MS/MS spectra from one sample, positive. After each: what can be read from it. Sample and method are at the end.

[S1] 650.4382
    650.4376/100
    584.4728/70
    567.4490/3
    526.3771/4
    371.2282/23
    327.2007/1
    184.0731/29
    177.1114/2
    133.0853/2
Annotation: Ion formula C33H65NO9P+; adduct and structure open. RT 2.3 min.

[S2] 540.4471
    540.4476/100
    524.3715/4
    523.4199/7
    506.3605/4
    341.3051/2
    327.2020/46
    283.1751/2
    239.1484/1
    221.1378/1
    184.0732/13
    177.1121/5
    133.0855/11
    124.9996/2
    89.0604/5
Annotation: C28H62NO8+; most likely C28H58O8 as [M+NH4]+. No structure assigned. RT 2.4 min.
Ranked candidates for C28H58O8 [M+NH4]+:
41% CCCCCCCCCCCCCCOCCOCCOCCOCCOCCOCCOCCO
6% CCCCCCCCCCCCC(C)OCCOCCOCCOCCOCCOCCOCCO (in silico)
53% not listed
Annotated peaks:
184.0732 C9H12O4+•
327.2020 C14H31O8+
523.4199 C28H59O8+
540.4476 C28H62NO8+ (precursor)

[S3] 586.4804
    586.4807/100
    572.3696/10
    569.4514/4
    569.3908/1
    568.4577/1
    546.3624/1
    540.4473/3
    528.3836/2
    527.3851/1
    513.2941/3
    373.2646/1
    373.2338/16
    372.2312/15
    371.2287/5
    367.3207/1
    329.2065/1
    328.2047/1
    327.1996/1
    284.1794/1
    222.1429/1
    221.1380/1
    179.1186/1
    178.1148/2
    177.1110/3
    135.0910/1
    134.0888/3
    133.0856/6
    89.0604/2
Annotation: Precursor loses NH3 to 569.4514. Low-mass fragments fit 89.0604 C4H9O2+. RT 2.4 min.

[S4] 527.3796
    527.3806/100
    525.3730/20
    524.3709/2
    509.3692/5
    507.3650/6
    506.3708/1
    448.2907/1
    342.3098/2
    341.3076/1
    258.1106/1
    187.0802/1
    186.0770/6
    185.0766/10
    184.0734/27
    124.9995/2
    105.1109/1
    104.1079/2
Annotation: Precursor loses H2O to 509.3692. Low-mass fragments fit 104.1079 C5H14NO+. RT 2.4 min.

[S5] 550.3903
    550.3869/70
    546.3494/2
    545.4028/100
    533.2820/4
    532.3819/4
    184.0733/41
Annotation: Ion formula probably C28H57NO7P+. RT 2.4 min.

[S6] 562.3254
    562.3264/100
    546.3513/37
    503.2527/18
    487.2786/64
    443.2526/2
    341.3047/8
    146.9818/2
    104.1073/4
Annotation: Ion formula probably C26H54KNO7P+. This scan alone may not settle the call. RT 2.5 min.

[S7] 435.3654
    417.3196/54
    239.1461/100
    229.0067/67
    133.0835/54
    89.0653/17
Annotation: Ion formula probably C24H51O6+. This scan alone may not settle the call. RT 2.6 min.

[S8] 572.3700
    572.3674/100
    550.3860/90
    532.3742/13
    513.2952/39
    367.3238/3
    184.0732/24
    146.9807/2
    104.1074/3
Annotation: Ion formula C28H56NNaO7P+; adduct and structure open. RT 2.6 min.

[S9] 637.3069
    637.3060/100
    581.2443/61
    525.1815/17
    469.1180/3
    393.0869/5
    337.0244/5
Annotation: Ion formula probably C33H51O8P2+. This ion alone may not settle the call. RT 2.6 min.
Annotated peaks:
393.0869 C15H23O8P2+
469.1180 C21H27O8P2+
525.1815 C25H35O8P2+
581.2443 C29H43O8P2+
637.3060 C33H51O8P2+ (precursor)

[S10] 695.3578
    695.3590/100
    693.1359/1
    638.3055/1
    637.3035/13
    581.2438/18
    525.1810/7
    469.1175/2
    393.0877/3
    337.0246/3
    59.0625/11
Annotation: Ion formula probably C35H57N2O8P2+. This ion alone may not settle the call. RT 2.6 min.
Annotated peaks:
393.0877 C15H23O8P2+
469.1175 C21H27O8P2+
525.1810 C25H35O8P2+
581.2438 C29H43O8P2+
637.3035 C33H51O8P2+
695.3590 C35H57N2O8P2+ (precursor)

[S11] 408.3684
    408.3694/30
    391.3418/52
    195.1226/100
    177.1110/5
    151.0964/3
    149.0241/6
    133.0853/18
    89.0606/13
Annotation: [M+NH4]+ of C22H46O5; a weak lead is 2-[2-[2-(2-tetradecoxyethoxy)ethoxy]ethoxy]ethanol, CCCCCCCCCCCCCCOCCOCCOCCOCCO or something close to it. Likely class: Organooxygen compounds. RT 2.7 min.
Ranked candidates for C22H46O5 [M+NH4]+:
51% 2-[2-[2-(2-tetradecoxyethoxy)ethoxy]ethoxy]ethanol, CCCCCCCCCCCCCCOCCOCCOCCOCCO
49% not listed
Annotated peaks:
195.1226 C8H19O5+
391.3418 C22H47O5+
408.3694 C22H50NO5+ (precursor)

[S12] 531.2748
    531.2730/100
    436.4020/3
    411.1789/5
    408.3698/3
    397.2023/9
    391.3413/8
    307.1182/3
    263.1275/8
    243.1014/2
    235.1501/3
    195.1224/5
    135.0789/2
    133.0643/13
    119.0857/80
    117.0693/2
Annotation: Ion formula probably C33H39O6+. This ion alone may not settle the call. RT 2.7 min.
Annotated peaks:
119.0857 C9H11+
133.0643 C9H9O+
195.1224 C8H19O5+
263.1275 C15H19O4+
397.2023 C24H29O5+
411.1789 C24H27O6+
531.2730 C33H39O6+ (precursor)

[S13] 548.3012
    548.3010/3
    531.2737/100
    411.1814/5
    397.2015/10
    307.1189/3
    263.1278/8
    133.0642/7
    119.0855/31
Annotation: C33H42NO6+; most likely C33H38O6 as [M+NH4]+. No structure assigned. RT 2.7 min.
Annotated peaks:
119.0855 C9H11+
133.0642 C9H9O+
263.1278 C15H19O4+
397.2015 C24H29O5+
411.1814 C24H27O6+
531.2737 C33H39O6+
548.3010 C33H42NO6+ (precursor)

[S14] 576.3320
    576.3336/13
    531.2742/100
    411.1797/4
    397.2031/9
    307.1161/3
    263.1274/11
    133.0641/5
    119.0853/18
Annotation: Precursor loses C2H7N to 531.2742. Low-mass fragments fit 119.0853 C9H11+. Ranked ion formulas (unconfirmed): C35H46NO6+ 0.30. RT 2.7 min.

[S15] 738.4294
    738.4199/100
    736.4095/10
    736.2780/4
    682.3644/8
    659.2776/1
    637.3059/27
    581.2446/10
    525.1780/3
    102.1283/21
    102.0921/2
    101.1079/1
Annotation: Precursor loses C4H8 to 682.3644. Low-mass fragments fit 102.1283 C6H16N+, 102.0921 C5H12NO+. RT 2.7 min.

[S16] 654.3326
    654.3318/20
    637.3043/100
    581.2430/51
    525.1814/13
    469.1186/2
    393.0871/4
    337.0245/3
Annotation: Tentatively CC(C)(C)c1ccc(OP2(=O)OCC3(CO2)COP(=O)(Oc2ccc(C(C)(C)C)cc2C(C)(C)C)OC3)c(C(C)(C)C)c1 (C33H50O8P2, [M+NH4]+). RT 2.8 min.
Ranked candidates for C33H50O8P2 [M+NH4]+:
63% CC(C)(C)c1ccc(OP2(=O)OCC3(CO2)COP(=O)(Oc2ccc(C(C)(C)C)cc2C(C)(C)C)OC3)c(C(C)(C)C)c1
37% not listed
Annotated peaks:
525.1814 C25H35O8P2+
581.2430 C29H43O8P2+
637.3043 C33H51O8P2+
654.3318 C33H54NO8P2+ (precursor)

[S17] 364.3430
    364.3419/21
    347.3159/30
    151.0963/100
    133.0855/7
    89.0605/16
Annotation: Likely 2-[2-(2-tetradecoxyethoxy)ethoxy]ethanol, CCCCCCCCCCCCCCOCCOCCOCCO or a close isomer (C20H42O4, [M+NH4]+). Likely class: Organooxygen compounds. RT 2.8 min.
Ranked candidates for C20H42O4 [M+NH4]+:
72% 2-[2-(2-tetradecoxyethoxy)ethoxy]ethanol, CCCCCCCCCCCCCCOCCOCCOCCO
28% not listed
Annotated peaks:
151.0963 C6H15O4+
347.3159 C20H43O4+
364.3419 C20H46NO4+ (precursor)

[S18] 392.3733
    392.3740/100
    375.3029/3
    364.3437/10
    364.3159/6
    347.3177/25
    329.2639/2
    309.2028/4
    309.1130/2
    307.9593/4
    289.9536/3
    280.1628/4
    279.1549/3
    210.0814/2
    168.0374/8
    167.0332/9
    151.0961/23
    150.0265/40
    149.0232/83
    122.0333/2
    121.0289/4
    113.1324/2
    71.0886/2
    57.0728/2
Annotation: Ion formula probably C22H50NO4+. The call may need more than this one scan. RT 2.8 min.

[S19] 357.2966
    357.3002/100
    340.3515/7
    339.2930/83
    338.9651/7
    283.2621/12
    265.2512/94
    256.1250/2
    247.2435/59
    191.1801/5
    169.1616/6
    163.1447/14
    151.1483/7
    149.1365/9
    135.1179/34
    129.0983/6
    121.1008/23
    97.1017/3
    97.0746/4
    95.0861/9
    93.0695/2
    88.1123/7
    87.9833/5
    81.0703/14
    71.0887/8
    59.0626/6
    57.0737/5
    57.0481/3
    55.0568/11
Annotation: Low-mass fragments fit 151.1483 C11H19+, 135.1179 C10H15+, 121.1008 C9H13+, 95.0861 C7H11+, 88.1123 C5H14N+, 81.0703 C6H9+. RT 2.8 min.

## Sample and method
Sample origin: Mus musculus
Study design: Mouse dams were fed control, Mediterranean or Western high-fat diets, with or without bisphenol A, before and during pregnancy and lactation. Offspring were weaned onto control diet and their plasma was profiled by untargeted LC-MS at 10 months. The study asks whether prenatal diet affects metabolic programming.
Sample: material: plasma; time: 10 months; treatment: maternal control diet, no BPA
Study: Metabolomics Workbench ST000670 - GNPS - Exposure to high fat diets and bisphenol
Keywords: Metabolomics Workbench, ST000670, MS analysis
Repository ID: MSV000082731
